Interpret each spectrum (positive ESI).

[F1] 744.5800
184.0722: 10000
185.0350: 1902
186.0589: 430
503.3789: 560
Best ion formula, uncertain: C42H81NO7P+. What was isolated is the M+2 isotope of that ion. tR 19.9 min.

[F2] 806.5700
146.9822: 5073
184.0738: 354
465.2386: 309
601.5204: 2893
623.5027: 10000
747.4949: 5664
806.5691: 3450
Probably PC 36:3, C44H82NO8P, as [M+Na]+. Estimated probability 0.83. tR 19.1 min.
Peak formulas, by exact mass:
- 806.5691 C44H82NNaO8P+ (precursor)
- 747.4949 C41H73NaO8P+ loss of C3H9N
- 146.9822 C2H5NaO4P+

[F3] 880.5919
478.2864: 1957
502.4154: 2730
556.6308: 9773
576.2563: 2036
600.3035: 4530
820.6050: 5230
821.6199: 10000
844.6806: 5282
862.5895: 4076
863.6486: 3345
Best ion formula, uncertain: C45H87NO13P+. A better scan would help confirm this. tR 17.3 min.

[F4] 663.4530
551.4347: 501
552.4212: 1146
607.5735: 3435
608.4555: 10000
Ion formula C42H64O4P+; adduct and structure open. A better scan would help confirm this. Much of the strong signal is not assigned to this ion. tR 21.1 min.

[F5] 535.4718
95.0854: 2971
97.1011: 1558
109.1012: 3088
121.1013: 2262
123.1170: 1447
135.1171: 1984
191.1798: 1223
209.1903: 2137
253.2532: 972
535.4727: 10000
Best ion formula, uncertain: C34H63O4+. tR 18.0 min.
Peak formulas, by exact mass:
- 535.4727 C34H63O4+ (precursor)
- 253.2532 C17H33O+
- 209.1903 C14H25O+
- 191.1798 C14H23+
- 135.1171 C10H15+
- 123.1170 C9H15+
- 121.1013 C9H13+
- 109.1012 C8H13+
- 97.1011 C7H13+
- 95.0854 C7H11+

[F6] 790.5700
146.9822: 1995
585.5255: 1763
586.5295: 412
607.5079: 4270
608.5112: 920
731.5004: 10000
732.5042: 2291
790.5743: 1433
Likely formula C44H82NO7P ([M+Na]+, ion C44H82NNaO7P+). Class: Glycerophospholipids. Estimated probability 0.73. tR 19.9 min.
Peak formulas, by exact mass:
- 790.5743 C44H82NNaO7P+ (precursor)
- 731.5004 C41H73NaO7P+ loss of C3H9N
- 146.9822 C2H5NaO4P+

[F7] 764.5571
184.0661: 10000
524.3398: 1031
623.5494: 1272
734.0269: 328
Best ion formula, uncertain: C44H79NO7P+. tR 18.4 min.

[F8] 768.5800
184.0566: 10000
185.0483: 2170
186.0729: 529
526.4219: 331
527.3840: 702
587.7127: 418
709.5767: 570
Best ion formula, uncertain: C44H81NO7P+. What was isolated is the M+2 isotope of that ion. tR 19.8 min.

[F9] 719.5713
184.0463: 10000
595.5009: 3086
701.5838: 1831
Best ion formula, uncertain: C39H80N2O7P+. A better scan would help confirm this. tR 17.5 min.

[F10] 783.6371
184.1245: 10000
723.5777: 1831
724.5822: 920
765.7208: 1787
Probably SM 40:3;O2, C45H87N2O6P, as [M+H]+. A better scan would help confirm this. Estimated probability 0.86. tR 20.7 min.
Peak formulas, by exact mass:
- 723.5777 C42H80N2O5P+ loss of C3H8O

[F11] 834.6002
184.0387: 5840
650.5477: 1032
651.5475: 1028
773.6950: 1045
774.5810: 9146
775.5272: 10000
Likely formula C48H84NO8P ([M+H]+, ion C48H85NO8P+). A better scan would help confirm this. Estimated probability 0.79. tR 19.8 min.
Peak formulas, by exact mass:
- 775.5272 C45H76O8P+ loss of C3H9N
- 774.5810 C46H81NO6P+ loss of C2H4O2
- 650.5477 C36H77NO6P+ loss of C12H8O2
- 184.0387 C11H6NO2+

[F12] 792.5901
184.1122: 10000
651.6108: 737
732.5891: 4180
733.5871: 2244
Probably PC 38:4, C46H84NO8P, as [M+H-H2O]+. Estimated probability 0.72. tR 19.4 min.
Peak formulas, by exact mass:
- 733.5871 C45H82O5P+ loss of CHNO2
- 651.6108 C45H79O2+ loss of CH4NO5P
- 184.1122 C13H14N+

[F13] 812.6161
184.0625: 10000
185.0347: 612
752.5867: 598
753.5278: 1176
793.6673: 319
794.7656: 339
Best ion formula, uncertain: C46H87NO8P+. A better scan would help confirm this. Much of the strong signal is not assigned to this ion. tR 21.2 min.

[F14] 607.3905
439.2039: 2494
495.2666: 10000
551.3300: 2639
Likely formula C38H55O4P ([M+H]+, ion C38H56O4P+). Class: Organic phosphoric acids and derivatives. Estimated probability 0.88. tR 21.1 min.
Candidates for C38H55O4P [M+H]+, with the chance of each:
- 0.16 CC(C)(C)c1ccc(OP(=O)(Oc2ccc(C(C)(C)C)cc2C(C)(C)C)Oc2ccc(C(C)(C)C)cc2C(C)(C)C)cc1 (in silico)
- 0.04 (2-tert-butylphenyl) bis(2,4-ditert-butylphenyl) phosphate, CC(C)(C)c1ccc(OP(=O)(Oc2ccccc2C(C)(C)C)Oc2ccc(C(C)(C)C)cc2C(C)(C)C)c(C(C)(C)C)c1
- 0.80 not listed
Peak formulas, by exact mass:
- 551.3300 C34H48O4P+ loss of C4H8
- 495.2666 C30H40O4P+ loss of C8H16
- 439.2039 C26H32O4P+ loss of C12H24

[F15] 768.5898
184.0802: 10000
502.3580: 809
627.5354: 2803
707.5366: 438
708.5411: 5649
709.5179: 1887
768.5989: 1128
Best ion formula, uncertain: C44H83NO7P+. A better scan would help confirm this. tR 20.2 min.

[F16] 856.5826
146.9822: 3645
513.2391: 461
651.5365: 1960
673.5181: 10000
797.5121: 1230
A weak lead: PC 40:6, C48H84NO8P, [M+Na]+. Estimated probability 0.61. tR 20.2 min.
Peak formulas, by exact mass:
- 797.5121 C45H75NaO8P+ loss of C3H9N
- 513.2391 C27H39NaO6P+
- 146.9822 C2H5NaO4P+

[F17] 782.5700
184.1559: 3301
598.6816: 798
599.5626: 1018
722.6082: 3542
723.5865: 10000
Ion formula C44H81NO8P+; adduct and structure open. A better scan would help confirm this. Much of the strong signal is not assigned to this ion. tR 19.0 min.

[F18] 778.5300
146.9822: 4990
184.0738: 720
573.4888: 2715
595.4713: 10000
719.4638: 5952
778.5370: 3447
Best ion formula, uncertain: C42H78NNaO8P+. Class: Glycerophospholipids. Estimated probability 0.51. tR 17.7 min.
Peak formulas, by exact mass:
- 778.5370 C42H78NNaO8P+ (precursor)
- 719.4638 C39H69NaO8P+ loss of C3H9N
- 146.9822 C2H5NaO4P+

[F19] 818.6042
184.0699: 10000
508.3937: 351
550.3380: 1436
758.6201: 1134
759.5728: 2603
Best ion formula, uncertain: C48H85NO7P+. tR 21.1 min.

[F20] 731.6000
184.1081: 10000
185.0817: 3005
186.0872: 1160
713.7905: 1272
Best ion formula, uncertain: C41H82N2O6P+. What was isolated is the M+2 isotope of that ion. tR 18.6 min.

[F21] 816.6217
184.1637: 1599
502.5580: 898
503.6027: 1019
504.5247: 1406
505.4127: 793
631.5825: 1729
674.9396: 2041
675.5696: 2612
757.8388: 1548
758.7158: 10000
Best ion formula, uncertain: C44H87N3O8P+. Another ion of the same compound would help confirm this. Much of the strong signal is not assigned to this ion. tR 19.1 min.

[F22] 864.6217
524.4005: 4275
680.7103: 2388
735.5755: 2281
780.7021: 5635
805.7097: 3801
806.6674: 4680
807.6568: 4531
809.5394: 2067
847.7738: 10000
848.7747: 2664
Best ion formula, uncertain: C46H90NO11S+. A better scan would help confirm this. Much of the strong signal is not assigned to this ion. tR 17.4 min.

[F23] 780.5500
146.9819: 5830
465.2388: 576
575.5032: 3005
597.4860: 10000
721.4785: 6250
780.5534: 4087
Likely formula C42H80NO8P ([M+Na]+, ion C42H80NNaO8P+). Class: Glycerophospholipids. Estimated probability 0.83. tR 18.9 min.
Peak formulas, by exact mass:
- 780.5534 C42H80NNaO8P+ (precursor)
- 721.4785 C39H71NaO8P+ loss of C3H9N
- 465.2388 C23H39NaO6P+
- 146.9819 C2H5NaO4P+

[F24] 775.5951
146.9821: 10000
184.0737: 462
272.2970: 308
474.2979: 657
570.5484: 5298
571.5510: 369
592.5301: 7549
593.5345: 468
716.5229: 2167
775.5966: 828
Best ion formula, uncertain: C42H84N2O8P+. Class: Glycerophospholipids. A better scan would help confirm this. Estimated probability 0.80. tR 19.4 min.
Peak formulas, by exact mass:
- 775.5966 C42H84N2O8P+ (precursor)
- 716.5229 C39H75NO8P+ loss of C3H9N
- 592.5301 C37H70NO4+ loss of C5H14NO4P
- 474.2979 C24H45NO6P+
- 184.0737 C5H15NO4P+

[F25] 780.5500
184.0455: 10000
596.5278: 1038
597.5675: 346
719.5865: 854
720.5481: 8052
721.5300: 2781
Best ion formula, uncertain: C44H79NO8P+. tR 17.6 min.

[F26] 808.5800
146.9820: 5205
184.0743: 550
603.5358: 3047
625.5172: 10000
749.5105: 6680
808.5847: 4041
Best ion formula, uncertain: C44H84NNaO8P+. Estimated probability 0.64. tR 21.0 min.
Peak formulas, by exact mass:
- 808.5847 C44H84NNaO8P+ (precursor)
- 749.5105 C41H75NaO8P+ loss of C3H9N
- 146.9820 C2H5NaO4P+

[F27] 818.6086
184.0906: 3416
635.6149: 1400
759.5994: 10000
Best ion formula, uncertain: C48H85NO7P+. A better scan would help confirm this. tR 19.7 min.

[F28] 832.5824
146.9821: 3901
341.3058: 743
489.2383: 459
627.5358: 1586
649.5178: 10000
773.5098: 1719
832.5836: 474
A weak lead: PC 38:4, C46H84NO8P, [M+Na]+. Estimated probability 0.50. tR 20.8 min.
Peak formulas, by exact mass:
- 832.5836 C46H84NNaO8P+ (precursor)
- 773.5098 C43H75NaO8P+ loss of C3H9N
- 489.2383 C25H39NaO6P+
- 341.3058 C21H41O3+
- 146.9821 C2H5NaO4P+

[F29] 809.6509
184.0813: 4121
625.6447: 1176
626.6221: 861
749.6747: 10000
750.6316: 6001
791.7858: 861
Best ion formula, uncertain: C47H90N2O6P+. A better scan would help confirm this. tR 21.1 min.

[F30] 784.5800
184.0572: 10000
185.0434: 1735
Best ion formula, uncertain: C44H83NO8P+. A better scan would help confirm this. tR 17.8 min.

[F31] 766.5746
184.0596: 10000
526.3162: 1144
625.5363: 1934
Best ion formula, uncertain: C44H81NO7P+. Class: Glycerophospholipids. A better scan would help confirm this. Estimated probability 0.82. tR 19.6 min.
Peak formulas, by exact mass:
- 184.0596 C8H10NO4+

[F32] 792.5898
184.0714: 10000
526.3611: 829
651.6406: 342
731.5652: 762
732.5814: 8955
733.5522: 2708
Best ion formula, uncertain: C46H83NO7P+. Class: Glycerophospholipids. Estimated probability 0.73. tR 19.9 min.
Peak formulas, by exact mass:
- 733.5522 C44H78O6P+ loss of C2H5NO

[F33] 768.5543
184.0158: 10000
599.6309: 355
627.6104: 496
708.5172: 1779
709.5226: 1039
Best ion formula, uncertain: C43H79NO8P+. tR 17.8 min.
Peak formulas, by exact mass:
- 184.0158 C7H7NO3P+

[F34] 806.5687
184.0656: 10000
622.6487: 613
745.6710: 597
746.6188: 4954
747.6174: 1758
Best ion formula, uncertain: C46H81NO8P+. Class: Glycerophospholipids. Estimated probability 0.77. tR 17.9 min.

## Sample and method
Instrument: LTQ Velos ETD
This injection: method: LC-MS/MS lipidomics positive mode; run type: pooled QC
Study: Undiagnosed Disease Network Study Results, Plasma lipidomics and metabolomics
